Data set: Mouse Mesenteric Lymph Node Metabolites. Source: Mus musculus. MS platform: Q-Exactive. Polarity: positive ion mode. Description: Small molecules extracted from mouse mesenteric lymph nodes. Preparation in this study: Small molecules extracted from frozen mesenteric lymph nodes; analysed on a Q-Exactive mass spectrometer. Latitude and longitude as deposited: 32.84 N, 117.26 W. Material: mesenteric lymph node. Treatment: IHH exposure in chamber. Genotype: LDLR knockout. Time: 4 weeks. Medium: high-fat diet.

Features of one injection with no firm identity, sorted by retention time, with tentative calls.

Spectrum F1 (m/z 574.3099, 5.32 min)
major, above 20% of base peak at m/z 67.0546 [C5H7+] 81.0700 [C6H9+] 88.0393 [C3H6NO2+] 93.0699 [C7H9+] 95.0855 [C7H11+] 98.9842 [H4O4P+] 104.1070 [C5H14NO+] 106.0499 [C3H8NO3+] 173.0211 [C3H10O6P+] 184.0735 [C5H15NO4P+] 389.3051 [C25H41O3+].
minor, below 20% at m/z 60.0449 [C2H6NO+] 69.0701 [C5H9+] 79.0544 [C6H7+] 91.0542 [C7H7+] 105.0700 [C8H9+] 107.0855 [C8H11+] 119.0857 [C9H11+] 121.1013 [C9H13+] 131.0858 [C10H11+] 133.1031 135.1171 [C10H15+] 145.1014 [C11H13+] 155.0126 185.0775 315.2679 [C22H35O+] 387.2893 [C25H39O3+] 390.3085.
-> A weak lead: LPS 22:4, C28H48NO9P, [M+H]+. Confidence 0.68.

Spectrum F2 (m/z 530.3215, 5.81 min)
major, above 20% of base peak at m/z 81.0699 [C6H9+] 93.0698 [C7H9+] 95.0853 [C7H11+] 98.9841 119.0857 [C9H11+] 127.0156 155.0104 183.0419 201.0524 387.2888.
minor, below 20% at m/z 67.0545 [C5H7+] 79.0545 [C6H7+] 91.0542 [C7H7+] 105.0698 [C8H9+] 107.0855 [C8H11+] 117.0713 121.1012 [C9H13+] 131.0858 [C10H11+] 133.1013 [C10H13+] 135.1183 145.1012 [C11H13+] 159.1171 [C12H15+] 171.1169 [C13H15+] 173.1351 201.1670 313.2566 388.3002 [C21H43NO3P+] 447.3554.
-> Tentative composition C25H50NNaO7P+. This ion alone may not settle the call. Confidence 0.85.

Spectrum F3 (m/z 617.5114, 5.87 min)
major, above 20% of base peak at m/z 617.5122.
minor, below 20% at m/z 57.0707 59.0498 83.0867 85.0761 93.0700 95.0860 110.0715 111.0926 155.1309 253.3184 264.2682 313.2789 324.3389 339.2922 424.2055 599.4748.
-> Composition C37H70NaO5+; not identified further. This ion alone may not settle the call.

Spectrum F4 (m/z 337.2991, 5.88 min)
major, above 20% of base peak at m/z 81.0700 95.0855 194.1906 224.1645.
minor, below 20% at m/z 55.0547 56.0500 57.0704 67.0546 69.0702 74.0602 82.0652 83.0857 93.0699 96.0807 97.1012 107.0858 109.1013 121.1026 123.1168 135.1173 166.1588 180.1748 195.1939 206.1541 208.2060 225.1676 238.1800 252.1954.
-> Low-mass fragments fit 135.1173 C10H15+, 123.1168 C9H15+, 121.1026 C9H13+, 109.1013 C8H13+, 107.0858 C8H11+, 97.1012 C7H13+, 96.0807 C6H10N+, 95.0855 C7H11+, 93.0699 C7H9+, 83.0857 C6H11+, 82.0652 C5H8N+, 81.0700 C6H9+, 74.0602 C3H8NO+, 69.0702 C5H9+, 67.0546 C5H7+, 57.0704 C4H9+, 56.0500 C3H6N+, 55.0547 C4H7+. No confident formula. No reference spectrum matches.

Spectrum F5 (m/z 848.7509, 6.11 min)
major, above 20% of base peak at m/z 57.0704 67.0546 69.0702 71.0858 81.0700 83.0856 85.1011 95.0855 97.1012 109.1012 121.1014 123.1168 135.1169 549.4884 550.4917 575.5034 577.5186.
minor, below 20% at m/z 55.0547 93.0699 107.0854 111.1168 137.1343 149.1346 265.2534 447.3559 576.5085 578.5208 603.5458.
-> Low-mass fragments fit 135.1169 C10H15+, 123.1168 C9H15+, 121.1014 C9H13+, 111.1168 C8H15+, 109.1012 C8H13+, 107.0854 C8H11+, 97.1012 C7H13+, 95.0855 C7H11+, 93.0699 C7H9+, 85.1011 C6H13+, 83.0856 C6H11+, 81.0700 C6H9+, 71.0858 C5H11+, 69.0702 C5H9+, 67.0546 C5H7+, 57.0704 C4H9+, 55.0547 C4H7+. No confident formula. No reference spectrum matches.

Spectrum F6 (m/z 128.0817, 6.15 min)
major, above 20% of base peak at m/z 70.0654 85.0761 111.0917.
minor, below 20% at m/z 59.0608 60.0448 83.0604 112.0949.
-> Tentative composition C5H10N3O+. Much of the strong signal is not assigned to this ion.

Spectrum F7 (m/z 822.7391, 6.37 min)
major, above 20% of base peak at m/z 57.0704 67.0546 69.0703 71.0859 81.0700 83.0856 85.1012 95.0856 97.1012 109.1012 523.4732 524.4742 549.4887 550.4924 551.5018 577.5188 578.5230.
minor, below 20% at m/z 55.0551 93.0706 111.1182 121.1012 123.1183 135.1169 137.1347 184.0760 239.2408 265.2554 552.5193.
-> Low-mass fragments fit 135.1169 C10H15+, 121.1012 C9H13+, 111.1182 C8H15+, 109.1012 C8H13+, 97.1012 C7H13+, 95.0856 C7H11+, 85.1012 C6H13+, 83.0856 C6H11+, 81.0700 C6H9+, 71.0859 C5H11+, 69.0703 C5H9+, 67.0546 C5H7+, 57.0704 C4H9+, 55.0551 C4H7+. No confident formula. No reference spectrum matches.

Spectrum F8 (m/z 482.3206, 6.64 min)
major, above 20% of base peak at m/z 155.0105 [C3H8O5P+] 183.0420 [C5H12O5P+] 313.2730 [C19H37O3+] 339.2902 [C21H39O3+].
minor, below 20% at m/z 57.0703 [C4H9+] 69.0707 [C5H9+] 71.0858 [C5H11+] 81.0707 [C6H9+] 83.0857 [C6H11+] 95.0857 [C7H11+] 98.9843 [H4O4P+] 109.1022 [C8H13+] 127.0156 [C2H8O4P+] 184.0477 201.0554 314.2818 340.2986 437.2106.
-> Tentative composition C23H49NO7P+. Confidence 0.66.
Chance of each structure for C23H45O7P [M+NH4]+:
  CCCCCCCCC=CCCCCCCCC(=O)OCC(O)COP(=O)(O)OCC: 45%
  CCCCCCCCC=CCCCCCCCC(=O)OCC(O)COP(=O)(OC)OC: 4%
  none of these: 51%

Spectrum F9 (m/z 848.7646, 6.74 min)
major, above 20% of base peak at m/z 55.0547 [C4H7+] 57.0704 [C4H9+] 67.0546 [C5H7+] 69.0702 [C5H9+] 71.0858 [C5H11+] 81.0700 [C6H9+] 83.0857 [C6H11+] 85.1013 [C6H13+] 93.0709 [C7H9+] 95.0856 [C7H11+] 97.1012 [C7H13+] 109.1013 [C8H13+] 121.1014 [C9H13+] 123.1170 [C9H15+] 135.1187 549.4886 [C35H65O4+] 550.4910 575.5023 [C37H67O4+] 576.5071 577.5193 [C37H69O4+] 578.5232.
minor, below 20% at m/z 79.0551 [C6H7+] 107.0855 [C8H11+] 111.1184 149.1345 265.2522 [C18H33O+] 447.3556 603.5456.
-> C53H102NO6+; most likely C53H98O6 as [M+NH4]+. No structure assigned. Likely class: Glycerolipids. This scan alone may not settle the call. Confidence 0.91.

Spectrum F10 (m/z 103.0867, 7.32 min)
major, above 20% of base peak at m/z 55.0183 [C3H3O+ (CH8N2 lost)] 56.0500 [C3H6N+ (CH5NO lost)] 59.0608 [C2H7N2+ (C2H4O lost)] 60.0448 [C2H6NO+ (C2H5N lost)] 60.0812 [C3H10N+ (HNCO lost)] 62.9294 64.0185.
minor, below 20% at m/z 57.0537 58.0655 [C3H8N+ (CH3NO lost)] 60.0583 60.0642 61.0400 63.0107 74.0973 81.0210 85.0761 [C4H9N2+ (H2O lost)] 86.0974 87.0442.
-> C4H11N2O+; most likely C4H10N2O as [M+H]+. No structure assigned. Confidence 0.82.

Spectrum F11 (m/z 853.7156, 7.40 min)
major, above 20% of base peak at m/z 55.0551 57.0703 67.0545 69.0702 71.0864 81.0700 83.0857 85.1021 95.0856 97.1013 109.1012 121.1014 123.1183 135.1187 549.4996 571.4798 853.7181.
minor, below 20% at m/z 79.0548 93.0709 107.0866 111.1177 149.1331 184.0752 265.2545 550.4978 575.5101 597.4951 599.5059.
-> Tentative composition C53H96NaO6+.

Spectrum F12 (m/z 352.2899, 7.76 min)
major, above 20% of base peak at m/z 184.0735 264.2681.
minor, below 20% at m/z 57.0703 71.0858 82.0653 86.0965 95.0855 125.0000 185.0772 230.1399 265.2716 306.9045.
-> Low-mass fragments fit 95.0855 C7H11+, 86.0965 C5H12N+, 71.0858 C5H11+, 57.0703 C4H9+. No confident formula. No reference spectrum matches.

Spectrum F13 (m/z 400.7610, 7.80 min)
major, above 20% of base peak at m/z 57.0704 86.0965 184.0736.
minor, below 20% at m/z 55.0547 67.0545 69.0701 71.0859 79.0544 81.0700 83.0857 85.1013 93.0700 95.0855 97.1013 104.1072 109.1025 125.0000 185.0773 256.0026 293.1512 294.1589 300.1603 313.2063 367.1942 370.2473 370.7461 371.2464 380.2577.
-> Low-mass fragments fit 109.1025 C8H13+, 104.1072 C5H14NO+, 97.1013 C7H13+, 95.0855 C7H11+, 93.0700 C7H9+, 86.0965 C5H12N+, 85.1013 C6H13+, 83.0857 C6H11+, 81.0700 C6H9+, 79.0544 C6H7+, 71.0859 C5H11+, 69.0701 C5H9+, 67.0545 C5H7+, 57.0704 C4H9+, 55.0547 C4H7+. No confident formula. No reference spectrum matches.

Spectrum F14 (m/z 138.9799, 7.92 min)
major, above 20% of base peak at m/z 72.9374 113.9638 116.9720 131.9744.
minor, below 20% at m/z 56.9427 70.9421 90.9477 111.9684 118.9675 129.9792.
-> Likely inorganic or metal-containing ion. Confidence 0.80.

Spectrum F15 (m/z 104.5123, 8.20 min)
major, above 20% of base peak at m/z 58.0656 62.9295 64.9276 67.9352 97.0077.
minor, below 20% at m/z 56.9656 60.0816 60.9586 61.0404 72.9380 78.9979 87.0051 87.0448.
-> No confident formula. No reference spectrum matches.
